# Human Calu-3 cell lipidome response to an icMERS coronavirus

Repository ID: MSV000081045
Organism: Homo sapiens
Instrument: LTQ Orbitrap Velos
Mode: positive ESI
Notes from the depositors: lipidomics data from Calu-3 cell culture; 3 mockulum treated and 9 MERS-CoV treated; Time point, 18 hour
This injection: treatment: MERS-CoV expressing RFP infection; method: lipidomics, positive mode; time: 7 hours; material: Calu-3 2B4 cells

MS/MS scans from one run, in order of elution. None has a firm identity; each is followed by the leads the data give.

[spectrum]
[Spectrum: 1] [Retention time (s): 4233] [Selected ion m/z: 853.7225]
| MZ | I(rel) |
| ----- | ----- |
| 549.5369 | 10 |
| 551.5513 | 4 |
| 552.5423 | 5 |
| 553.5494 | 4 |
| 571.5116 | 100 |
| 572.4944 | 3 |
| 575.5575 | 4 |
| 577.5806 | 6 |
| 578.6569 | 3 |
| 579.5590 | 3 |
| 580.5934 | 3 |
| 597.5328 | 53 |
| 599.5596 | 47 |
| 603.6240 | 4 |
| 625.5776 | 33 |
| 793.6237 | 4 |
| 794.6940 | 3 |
Ion formula C53H98NaO6+; adduct and structure open. A better scan would help confirm this.

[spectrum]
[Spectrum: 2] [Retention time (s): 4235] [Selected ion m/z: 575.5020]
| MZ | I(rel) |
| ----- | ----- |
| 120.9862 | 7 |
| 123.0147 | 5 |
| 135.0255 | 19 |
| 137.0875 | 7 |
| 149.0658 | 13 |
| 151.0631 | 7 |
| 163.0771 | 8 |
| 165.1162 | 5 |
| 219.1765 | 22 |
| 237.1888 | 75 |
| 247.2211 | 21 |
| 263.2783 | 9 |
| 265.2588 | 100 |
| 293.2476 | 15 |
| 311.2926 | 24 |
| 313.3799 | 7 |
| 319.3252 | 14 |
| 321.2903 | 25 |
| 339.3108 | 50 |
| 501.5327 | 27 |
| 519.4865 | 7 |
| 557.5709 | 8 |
Best ion formula, uncertain: C37H67O4+. A better scan would help confirm this.

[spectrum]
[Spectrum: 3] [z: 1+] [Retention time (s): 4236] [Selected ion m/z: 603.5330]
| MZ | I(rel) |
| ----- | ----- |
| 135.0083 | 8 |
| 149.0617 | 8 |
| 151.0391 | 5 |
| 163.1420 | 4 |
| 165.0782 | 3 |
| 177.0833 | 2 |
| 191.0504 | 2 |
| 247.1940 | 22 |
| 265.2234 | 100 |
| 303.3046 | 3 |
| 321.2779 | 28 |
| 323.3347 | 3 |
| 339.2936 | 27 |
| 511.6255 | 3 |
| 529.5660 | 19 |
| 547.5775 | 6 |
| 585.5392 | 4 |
Ion formula C39H71O4+; adduct and structure open. A better scan would help confirm this.

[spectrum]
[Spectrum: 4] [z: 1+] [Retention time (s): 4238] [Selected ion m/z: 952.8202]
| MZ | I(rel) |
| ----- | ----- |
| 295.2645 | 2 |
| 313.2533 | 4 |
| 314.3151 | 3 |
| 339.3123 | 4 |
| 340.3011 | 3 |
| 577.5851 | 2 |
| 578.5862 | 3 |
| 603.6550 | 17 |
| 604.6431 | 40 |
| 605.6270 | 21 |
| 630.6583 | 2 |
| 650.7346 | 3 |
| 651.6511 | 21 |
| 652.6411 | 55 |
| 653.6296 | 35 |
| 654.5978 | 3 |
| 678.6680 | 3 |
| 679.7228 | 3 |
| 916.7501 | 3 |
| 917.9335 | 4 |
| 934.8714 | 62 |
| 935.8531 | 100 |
Best ion formula, uncertain: C61H108NO6+. What was isolated is the M+2 isotope of that ion.

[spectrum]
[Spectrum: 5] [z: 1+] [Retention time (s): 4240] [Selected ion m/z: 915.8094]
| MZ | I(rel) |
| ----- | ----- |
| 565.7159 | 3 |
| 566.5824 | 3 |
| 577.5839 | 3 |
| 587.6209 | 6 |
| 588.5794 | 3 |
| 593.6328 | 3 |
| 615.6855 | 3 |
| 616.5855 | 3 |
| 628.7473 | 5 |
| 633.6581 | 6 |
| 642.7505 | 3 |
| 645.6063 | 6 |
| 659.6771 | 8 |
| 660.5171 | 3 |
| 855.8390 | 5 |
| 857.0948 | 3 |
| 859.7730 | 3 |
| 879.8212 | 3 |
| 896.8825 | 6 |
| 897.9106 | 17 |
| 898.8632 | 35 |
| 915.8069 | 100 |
Best ion formula, uncertain: C57H107N2O6+. This ion alone may not settle the call.

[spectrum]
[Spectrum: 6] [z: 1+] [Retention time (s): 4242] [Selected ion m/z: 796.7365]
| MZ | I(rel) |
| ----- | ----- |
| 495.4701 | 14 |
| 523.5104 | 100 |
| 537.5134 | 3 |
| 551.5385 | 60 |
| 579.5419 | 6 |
Best ion formula, uncertain: C49H98NO6+. A better scan would help confirm this.

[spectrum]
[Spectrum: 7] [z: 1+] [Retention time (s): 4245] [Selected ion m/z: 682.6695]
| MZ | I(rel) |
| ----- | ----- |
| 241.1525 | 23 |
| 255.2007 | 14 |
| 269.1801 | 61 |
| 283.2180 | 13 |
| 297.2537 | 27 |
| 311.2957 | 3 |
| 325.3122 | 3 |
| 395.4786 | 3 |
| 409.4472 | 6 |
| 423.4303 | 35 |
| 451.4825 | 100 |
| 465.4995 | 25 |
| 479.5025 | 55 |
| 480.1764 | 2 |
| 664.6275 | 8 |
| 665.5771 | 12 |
Best ion formula, uncertain: C43H88NO4+. A better scan would help confirm this. Much of the strong signal is not assigned to this ion.

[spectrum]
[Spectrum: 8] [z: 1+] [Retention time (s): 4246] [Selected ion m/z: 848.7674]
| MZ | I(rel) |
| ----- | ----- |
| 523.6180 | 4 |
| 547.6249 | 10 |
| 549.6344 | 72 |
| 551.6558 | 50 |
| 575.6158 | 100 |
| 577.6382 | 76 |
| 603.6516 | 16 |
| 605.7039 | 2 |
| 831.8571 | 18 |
Ion formula C53H102NO6+; adduct and structure open. A better scan would help confirm this.

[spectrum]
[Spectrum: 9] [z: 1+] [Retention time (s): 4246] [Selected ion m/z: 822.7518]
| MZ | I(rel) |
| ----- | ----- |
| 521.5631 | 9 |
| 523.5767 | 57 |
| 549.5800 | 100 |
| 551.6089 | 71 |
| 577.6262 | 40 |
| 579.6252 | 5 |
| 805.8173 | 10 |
Best ion formula, uncertain: C51H100NO6+. A better scan would help confirm this.

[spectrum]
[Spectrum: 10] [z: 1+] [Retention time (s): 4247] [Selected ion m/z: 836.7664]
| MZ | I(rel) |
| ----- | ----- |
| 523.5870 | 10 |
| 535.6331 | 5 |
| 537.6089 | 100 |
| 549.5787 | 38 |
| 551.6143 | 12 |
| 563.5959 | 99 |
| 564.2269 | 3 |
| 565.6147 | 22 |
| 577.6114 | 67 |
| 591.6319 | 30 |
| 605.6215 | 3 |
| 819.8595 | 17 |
Ion formula C52H102NO6+; adduct and structure open. A better scan would help confirm this.

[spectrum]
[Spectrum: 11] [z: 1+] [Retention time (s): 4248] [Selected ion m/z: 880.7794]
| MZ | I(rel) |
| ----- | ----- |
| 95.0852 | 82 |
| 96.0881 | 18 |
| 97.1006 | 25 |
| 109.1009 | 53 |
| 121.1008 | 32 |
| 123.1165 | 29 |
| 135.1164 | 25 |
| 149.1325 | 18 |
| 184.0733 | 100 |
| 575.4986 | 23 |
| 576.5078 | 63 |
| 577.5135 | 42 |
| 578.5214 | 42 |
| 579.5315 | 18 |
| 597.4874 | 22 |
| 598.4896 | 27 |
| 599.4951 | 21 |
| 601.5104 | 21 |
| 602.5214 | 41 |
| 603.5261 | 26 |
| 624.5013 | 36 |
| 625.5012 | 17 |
Small ions: 149.1325 C11H17+, 135.1164 C10H15+, 123.1165 C9H15+, 121.1008 C9H13+, 109.1009 C8H13+, 97.1006 C7H13+, 95.0852 C7H11+. No confident formula. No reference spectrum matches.

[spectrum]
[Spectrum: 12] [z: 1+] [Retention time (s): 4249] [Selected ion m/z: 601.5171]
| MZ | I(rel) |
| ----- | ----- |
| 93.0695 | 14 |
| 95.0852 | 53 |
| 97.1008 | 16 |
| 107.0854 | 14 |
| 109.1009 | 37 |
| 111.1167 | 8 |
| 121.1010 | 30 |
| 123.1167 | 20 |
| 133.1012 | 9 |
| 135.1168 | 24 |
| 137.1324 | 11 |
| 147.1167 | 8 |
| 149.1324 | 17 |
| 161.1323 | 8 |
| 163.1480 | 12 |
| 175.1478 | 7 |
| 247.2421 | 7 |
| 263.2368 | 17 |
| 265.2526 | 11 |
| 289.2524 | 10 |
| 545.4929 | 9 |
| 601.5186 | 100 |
Best ion formula, uncertain: C39H69O4+. (p = 0.85).
Peak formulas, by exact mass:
  93.0695: C7H9+
  95.0852: C7H11+
  97.1008: C7H13+
  107.0854: C8H11+
  109.1009: C8H13+
  111.1167: C8H15+
  121.1010: C9H13+
  123.1167: C9H15+
  133.1012: C10H13+
  135.1168: C10H15+
  137.1324: C10H17+
  147.1167: C11H15+
  149.1324: C11H17+
  161.1323: C12H17+
  163.1480: C12H19+
  175.1478: C13H19+
  247.2421: C18H31+
  263.2368: C18H31O+
  265.2526: C18H33O+
  289.2524: C20H33O+
  545.4929: C36H65O3+
  601.5186: precursor

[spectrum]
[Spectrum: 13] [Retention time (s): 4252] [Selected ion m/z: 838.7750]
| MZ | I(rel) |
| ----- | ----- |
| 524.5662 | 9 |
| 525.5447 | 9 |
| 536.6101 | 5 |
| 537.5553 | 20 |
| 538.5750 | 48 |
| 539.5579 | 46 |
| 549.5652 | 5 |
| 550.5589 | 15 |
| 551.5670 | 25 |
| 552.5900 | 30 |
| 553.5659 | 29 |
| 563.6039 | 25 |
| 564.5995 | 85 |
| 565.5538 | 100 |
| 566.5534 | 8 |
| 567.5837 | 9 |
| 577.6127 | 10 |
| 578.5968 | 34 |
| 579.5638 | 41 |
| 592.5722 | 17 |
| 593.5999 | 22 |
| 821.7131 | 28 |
Best ion formula, uncertain: C52H102NO6+. What was isolated is the M+2 isotope of that ion.

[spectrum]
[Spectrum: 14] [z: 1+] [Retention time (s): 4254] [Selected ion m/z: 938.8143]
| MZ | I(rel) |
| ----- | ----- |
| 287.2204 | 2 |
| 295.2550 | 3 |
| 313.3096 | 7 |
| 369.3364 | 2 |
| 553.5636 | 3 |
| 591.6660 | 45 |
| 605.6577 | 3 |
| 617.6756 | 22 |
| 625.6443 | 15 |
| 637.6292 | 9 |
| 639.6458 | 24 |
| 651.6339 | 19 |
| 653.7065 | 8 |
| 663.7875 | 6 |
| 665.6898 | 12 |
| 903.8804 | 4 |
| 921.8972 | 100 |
Best ion formula, uncertain: C60H108NO6+.

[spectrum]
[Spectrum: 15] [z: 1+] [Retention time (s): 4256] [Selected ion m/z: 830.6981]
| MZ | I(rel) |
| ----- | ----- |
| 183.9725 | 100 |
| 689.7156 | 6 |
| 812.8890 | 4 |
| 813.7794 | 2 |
Best ion formula, uncertain: C48H97NO7P+. Much of the strong signal is not assigned to this ion.

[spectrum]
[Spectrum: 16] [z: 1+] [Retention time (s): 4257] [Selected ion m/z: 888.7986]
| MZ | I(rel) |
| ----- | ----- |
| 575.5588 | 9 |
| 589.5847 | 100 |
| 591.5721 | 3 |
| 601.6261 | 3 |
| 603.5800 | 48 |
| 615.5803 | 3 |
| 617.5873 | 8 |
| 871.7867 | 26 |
Best ion formula, uncertain: C56H106NO6+. A better scan would help confirm this.

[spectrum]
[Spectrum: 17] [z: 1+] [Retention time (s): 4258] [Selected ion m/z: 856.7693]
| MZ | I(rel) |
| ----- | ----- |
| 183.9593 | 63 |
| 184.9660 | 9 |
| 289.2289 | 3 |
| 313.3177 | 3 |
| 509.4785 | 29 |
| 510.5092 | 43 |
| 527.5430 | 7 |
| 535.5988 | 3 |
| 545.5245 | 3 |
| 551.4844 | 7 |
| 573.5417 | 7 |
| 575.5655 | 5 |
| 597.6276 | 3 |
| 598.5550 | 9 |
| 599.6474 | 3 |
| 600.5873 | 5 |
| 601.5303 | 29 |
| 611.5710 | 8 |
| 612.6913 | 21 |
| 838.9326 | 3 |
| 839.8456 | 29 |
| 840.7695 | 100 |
Best ion formula, uncertain: C55H102NO5+. A better scan would help confirm this. Much of the strong signal is not assigned to this ion.

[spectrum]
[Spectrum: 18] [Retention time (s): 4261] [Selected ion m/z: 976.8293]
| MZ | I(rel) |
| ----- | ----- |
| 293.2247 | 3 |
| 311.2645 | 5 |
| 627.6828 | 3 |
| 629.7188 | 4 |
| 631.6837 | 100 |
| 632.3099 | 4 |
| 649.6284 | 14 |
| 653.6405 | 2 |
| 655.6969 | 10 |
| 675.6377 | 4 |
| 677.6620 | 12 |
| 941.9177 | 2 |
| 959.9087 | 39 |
Ion formula C63H110NO6+; adduct and structure open. A better scan would help confirm this.

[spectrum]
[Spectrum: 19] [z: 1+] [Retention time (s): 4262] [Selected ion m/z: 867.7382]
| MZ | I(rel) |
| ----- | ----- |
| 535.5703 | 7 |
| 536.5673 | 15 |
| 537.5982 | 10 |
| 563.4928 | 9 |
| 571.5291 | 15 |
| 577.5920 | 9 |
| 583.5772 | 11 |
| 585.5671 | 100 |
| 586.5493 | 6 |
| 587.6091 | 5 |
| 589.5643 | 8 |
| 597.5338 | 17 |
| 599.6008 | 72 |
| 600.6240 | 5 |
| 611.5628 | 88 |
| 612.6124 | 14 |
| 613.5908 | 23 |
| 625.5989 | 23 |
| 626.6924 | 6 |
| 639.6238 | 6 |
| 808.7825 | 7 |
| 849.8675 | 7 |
Ion formula C54H100NaO6+; adduct and structure open. A better scan would help confirm this.

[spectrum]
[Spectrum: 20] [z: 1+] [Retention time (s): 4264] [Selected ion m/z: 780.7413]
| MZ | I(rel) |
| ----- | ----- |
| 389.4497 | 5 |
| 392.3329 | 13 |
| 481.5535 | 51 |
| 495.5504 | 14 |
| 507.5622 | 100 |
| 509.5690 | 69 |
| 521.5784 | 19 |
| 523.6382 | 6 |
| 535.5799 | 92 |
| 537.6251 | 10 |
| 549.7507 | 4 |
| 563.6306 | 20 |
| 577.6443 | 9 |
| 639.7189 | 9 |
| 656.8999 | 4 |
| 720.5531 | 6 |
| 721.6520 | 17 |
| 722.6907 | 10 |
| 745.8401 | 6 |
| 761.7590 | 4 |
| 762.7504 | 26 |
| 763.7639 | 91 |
Best ion formula, uncertain: C49H98NO5+.

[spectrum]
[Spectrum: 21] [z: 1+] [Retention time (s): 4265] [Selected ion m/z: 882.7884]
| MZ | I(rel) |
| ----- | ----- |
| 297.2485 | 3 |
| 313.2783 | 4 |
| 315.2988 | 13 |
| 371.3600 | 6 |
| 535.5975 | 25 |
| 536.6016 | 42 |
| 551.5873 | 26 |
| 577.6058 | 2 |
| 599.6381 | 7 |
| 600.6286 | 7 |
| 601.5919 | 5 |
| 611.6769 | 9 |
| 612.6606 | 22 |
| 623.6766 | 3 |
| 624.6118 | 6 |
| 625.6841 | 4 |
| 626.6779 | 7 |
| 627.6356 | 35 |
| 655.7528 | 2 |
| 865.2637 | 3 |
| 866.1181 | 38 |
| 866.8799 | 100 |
Best ion formula, uncertain: C57H104NO5+.

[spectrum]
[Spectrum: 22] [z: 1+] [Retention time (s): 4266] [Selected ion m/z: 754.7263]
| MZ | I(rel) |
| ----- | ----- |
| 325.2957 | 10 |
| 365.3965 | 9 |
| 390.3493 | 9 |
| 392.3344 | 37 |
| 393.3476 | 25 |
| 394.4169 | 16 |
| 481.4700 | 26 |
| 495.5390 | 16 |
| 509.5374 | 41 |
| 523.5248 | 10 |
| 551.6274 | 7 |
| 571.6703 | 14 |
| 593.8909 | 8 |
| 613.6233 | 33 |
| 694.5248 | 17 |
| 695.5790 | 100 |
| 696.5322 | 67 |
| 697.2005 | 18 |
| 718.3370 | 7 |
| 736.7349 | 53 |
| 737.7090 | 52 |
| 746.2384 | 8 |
Best ion formula, uncertain: C47H96NO5+. A better scan would help confirm this.
